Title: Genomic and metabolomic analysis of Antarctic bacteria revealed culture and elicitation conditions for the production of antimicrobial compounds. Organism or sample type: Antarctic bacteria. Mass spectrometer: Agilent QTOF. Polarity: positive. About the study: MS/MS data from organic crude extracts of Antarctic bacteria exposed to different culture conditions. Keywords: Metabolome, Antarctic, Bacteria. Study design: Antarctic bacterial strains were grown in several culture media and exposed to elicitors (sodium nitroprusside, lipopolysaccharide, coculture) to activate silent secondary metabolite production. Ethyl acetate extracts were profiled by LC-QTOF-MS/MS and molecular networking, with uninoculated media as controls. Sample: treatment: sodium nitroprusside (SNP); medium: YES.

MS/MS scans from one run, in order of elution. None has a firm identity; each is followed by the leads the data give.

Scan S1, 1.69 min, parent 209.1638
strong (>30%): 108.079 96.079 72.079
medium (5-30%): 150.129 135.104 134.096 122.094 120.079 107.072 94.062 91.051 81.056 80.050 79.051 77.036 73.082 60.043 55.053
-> Ion formula probably C12H21N2O+. Another ion of the same compound would help confirm this.
Assigned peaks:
- 55.053 = C4H7+
- 60.043 = C2H6NO+
- 72.079 = C4H10N+
- 80.050 = C5H6N+
- 134.096 = C9H12N+ (loss of C3H9NO)

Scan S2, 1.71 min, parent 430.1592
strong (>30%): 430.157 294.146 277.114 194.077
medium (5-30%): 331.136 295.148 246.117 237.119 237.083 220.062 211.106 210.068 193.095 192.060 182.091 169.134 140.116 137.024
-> Ion formula probably C21H24N3O7+.
Assigned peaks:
- 137.024 = C7H5O3+
- 140.116 = C7H14N3+
- 169.134 = C9H17N2O+
- 182.091 = C8H12N3O2+
- 192.060 = C5H10N3O5+
- 193.095 = C10H13N2O2+
- 194.077 = C5H12N3O5+
- 211.106 = C10H15N2O3+
- 430.157 = C21H24N3O7+ (precursor)

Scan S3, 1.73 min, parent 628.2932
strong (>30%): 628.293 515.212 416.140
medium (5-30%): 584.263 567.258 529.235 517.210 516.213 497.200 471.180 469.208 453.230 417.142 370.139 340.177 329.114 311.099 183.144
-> Ion formula probably C27H48NO15+. The selected precursor is its M+2 isotope peak.

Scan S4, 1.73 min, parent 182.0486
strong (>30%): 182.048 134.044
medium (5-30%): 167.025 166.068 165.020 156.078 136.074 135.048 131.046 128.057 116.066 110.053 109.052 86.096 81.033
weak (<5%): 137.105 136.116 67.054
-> Composition C6H8N5S+; not identified further. This scan alone may not settle the call.

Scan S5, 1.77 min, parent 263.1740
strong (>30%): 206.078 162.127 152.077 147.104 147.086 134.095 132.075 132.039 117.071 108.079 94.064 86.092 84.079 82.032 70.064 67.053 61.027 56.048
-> Low-mass fragments fit 84.079 C5H10N+, 70.064 C4H8N+, 61.027 C2H5O2+, 56.048 C3H6N+. Possible markers: 84.079 (lysine or pipecolate immonium), 70.064 (proline immonium). Ranked ion formulas (unconfirmed): C15H23N2O2+, score 0.27. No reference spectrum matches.

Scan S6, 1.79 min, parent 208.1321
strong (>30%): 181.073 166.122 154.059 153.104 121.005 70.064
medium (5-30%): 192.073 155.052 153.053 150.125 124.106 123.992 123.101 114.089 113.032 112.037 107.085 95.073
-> Ion formula probably C12H18NO2+. Much of the strong signal is not assigned to this ion.

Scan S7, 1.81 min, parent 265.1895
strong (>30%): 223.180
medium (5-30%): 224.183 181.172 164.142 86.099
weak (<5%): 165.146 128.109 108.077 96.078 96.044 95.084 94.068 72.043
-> Ion formula probably C15H25N2O2+.
Assigned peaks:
- 164.142 = C11H18N+
- 223.180 = C13H23N2O+ (loss of C2H2O)

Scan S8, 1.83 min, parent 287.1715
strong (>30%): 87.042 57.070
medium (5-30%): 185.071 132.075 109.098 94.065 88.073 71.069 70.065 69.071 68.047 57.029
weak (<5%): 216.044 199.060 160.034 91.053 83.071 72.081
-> Low-mass fragments fit 94.065 C6H8N+, 87.042 C4H7O2+, 70.065 C4H8N+, 69.071 C5H9+, 57.070 C4H9+. Possible markers: 70.065 (proline immonium). Ranked ion formulas (unconfirmed): C17H23N2O2+, score 0.11. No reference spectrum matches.

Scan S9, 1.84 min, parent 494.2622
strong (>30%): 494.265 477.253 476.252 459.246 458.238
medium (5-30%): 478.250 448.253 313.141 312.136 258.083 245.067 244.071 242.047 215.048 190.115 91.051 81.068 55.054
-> Ion formula probably C28H36N3O5+.
Assigned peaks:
- 55.054 = C4H7+
- 91.051 = C2H7N2O2+
- 244.071 = C12H10N3O3+
- 312.136 = C17H18N3O3+
- 313.141 = C19H21O4+
- 458.238 = C28H32N3O3+ (loss of 2 H2O)
- 476.252 = C28H34N3O4+ (loss of H2O)
- 494.265 = C28H36N3O5+ (precursor)

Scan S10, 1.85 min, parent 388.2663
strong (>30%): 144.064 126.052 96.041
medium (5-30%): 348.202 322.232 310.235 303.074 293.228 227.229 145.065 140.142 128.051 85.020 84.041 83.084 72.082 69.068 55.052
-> Low-mass fragments fit 140.142 C9H18N+, 83.084 C6H11+, 72.082 C4H10N+, 69.068 C5H9+. No confident formula. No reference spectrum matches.

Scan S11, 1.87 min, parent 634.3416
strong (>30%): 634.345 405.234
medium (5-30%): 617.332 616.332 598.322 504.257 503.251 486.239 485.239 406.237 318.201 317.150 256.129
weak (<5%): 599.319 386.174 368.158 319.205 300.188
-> Mass differences fit H2O to 616.332, 2 H2O to 598.322. No confident formula. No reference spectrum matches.

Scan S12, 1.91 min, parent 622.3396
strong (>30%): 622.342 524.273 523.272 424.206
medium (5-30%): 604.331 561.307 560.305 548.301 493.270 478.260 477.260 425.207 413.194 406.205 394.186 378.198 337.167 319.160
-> Ion formula probably C28H49N5NaO9+. Another ion of the same compound would help confirm this.
Assigned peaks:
- 604.331 = C28H47N5NaO8+ (loss of H2O)
- 622.342 = C28H49N5NaO9+ (precursor)

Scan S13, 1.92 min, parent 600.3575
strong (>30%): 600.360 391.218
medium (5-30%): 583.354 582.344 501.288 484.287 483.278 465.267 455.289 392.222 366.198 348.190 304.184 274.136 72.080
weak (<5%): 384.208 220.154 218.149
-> Ion formula probably C28H50N5O9+.
Structure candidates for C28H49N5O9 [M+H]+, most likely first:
- Stephensiolide A, CCCCCCCC(=O)NC1C(=O)NC(CO)C(=O)NC(CO)C(=O)NC(C(C)C)C(=O)NC(C(C)C)C(=O)OC1C (38%)
- something else (62%)
Assigned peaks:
- 72.080 = C4H10N+
- 218.149 = C9H20N3O3+
- 304.184 = C13H26N3O5+
- 465.267 = C23H37N4O6+
- 483.278 = C23H39N4O7+
- 501.288 = C23H41N4O8+ (loss of C5H9NO)
- 582.344 = C28H48N5O8+ (loss of H2O)
- 600.360 = C28H50N5O9+ (precursor)

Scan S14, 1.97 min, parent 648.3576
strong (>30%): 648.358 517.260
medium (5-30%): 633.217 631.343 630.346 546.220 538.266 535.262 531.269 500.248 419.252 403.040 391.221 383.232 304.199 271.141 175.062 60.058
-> Mass differences fit H2O to 630.346. No confident formula. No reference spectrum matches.

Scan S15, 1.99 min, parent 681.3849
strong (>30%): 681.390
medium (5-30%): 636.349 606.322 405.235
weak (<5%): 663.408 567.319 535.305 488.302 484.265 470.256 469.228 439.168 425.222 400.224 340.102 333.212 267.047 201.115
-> Ion formula probably C31H55N5NaO10+. The selected precursor is its M+1 isotope peak.
